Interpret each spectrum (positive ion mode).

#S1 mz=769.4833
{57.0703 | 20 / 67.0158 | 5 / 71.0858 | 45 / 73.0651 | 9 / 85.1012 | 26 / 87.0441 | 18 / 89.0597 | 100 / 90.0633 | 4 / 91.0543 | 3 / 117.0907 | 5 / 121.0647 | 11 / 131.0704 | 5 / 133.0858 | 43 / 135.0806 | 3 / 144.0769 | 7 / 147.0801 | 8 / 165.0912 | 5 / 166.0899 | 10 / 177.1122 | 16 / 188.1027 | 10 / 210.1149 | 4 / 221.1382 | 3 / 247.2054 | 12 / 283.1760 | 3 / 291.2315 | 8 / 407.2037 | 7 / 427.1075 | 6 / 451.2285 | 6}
Tentative composition C36H65N8O10+. This spectrum alone may not be enough to confirm it. (p = 0.62). Elutes at 6.6 min.
Assigned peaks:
- 57.0703 = C4H9+
- 71.0858 = C5H11+
- 73.0651 = C4H9O+
- 85.1012 = C6H13+
- 87.0441 = C4H7O2+
- 117.0907 = C6H13O2+
- 121.0647 = C8H9O+
- 131.0704 = C6H11O3+
- 144.0769 = C5H10N3O2+
- 147.0801 = C10H11O+
- 165.0912 = C10H13O2+
- 188.1027 = C7H14N3O3+
- 247.2054 = C17H27O+
- 291.2315 = C19H31O2+

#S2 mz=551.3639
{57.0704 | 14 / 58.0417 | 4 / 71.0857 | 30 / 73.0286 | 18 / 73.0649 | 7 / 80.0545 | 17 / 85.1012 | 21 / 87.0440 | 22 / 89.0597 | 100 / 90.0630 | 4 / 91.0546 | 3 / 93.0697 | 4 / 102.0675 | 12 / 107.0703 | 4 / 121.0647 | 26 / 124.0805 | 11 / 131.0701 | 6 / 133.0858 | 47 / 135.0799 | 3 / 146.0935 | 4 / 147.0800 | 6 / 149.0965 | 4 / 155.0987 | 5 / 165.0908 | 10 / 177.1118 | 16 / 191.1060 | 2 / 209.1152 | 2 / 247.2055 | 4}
Low-mass fragments fit 147.0800 C10H11O+, 133.0858 C6H13O3+, 131.0701 C6H11O3+, 121.0647 C8H9O+, 89.0597 C4H9O2+, 87.0440 C4H7O2+, 85.1012 C6H13+, 73.0649 C4H9O+, 73.0286 C3H5O2+, 71.0857 C5H11+, 57.0704 C4H9+. Elutes at 6.7 min.

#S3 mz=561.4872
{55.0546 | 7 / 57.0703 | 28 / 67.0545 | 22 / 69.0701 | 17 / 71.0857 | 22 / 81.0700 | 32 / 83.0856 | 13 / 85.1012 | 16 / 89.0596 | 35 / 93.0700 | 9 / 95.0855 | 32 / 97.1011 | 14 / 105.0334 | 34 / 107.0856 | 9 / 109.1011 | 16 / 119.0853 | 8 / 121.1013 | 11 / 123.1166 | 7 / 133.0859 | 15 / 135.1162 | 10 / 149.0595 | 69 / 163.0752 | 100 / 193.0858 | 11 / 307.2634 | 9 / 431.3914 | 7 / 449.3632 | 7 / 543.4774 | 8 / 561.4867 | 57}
Tentative composition C36H65O4+. (p = 0.56). Elutes at 6.8 min.
Assigned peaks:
- 55.0546 = C4H7+
- 57.0703 = C4H9+
- 67.0545 = C5H7+
- 69.0701 = C5H9+
- 71.0857 = C5H11+
- 81.0700 = C6H9+
- 83.0856 = C6H11+
- 85.1012 = C6H13+
- 93.0700 = C7H9+
- 95.0855 = C7H11+
- 97.1011 = C7H13+
- 105.0334 = C7H5O+
- 107.0856 = C8H11+
- 109.1011 = C8H13+
- 119.0853 = C9H11+
- 121.1013 = C9H13+
- 123.1166 = C9H15+
- 135.1162 = C10H15+
- 149.0595 = C9H9O2+
- 163.0752 = C10H11O2+
- 193.0858 = C11H13O3+
- 307.2634 = C20H35O2+
- 449.3632 = C28H49O4+ loss of C8H16
- 543.4774 = C36H63O3+ loss of H2O
- 561.4867 = C36H65O4+ precursor

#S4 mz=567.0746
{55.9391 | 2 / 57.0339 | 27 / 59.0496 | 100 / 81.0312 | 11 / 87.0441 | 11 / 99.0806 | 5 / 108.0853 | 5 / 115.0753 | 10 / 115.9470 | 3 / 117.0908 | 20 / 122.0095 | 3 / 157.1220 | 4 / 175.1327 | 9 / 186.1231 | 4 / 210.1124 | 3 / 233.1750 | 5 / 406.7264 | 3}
Low-mass fragments fit 117.0908 C6H13O2+, 115.0753 C6H11O2+, 99.0806 C6H11O+, 87.0441 C4H7O2+, 59.0496 C3H7O+, 57.0339 C3H5O+. Elutes at 9.7 min.

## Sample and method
Mass spectrometer: Q Exactive
Study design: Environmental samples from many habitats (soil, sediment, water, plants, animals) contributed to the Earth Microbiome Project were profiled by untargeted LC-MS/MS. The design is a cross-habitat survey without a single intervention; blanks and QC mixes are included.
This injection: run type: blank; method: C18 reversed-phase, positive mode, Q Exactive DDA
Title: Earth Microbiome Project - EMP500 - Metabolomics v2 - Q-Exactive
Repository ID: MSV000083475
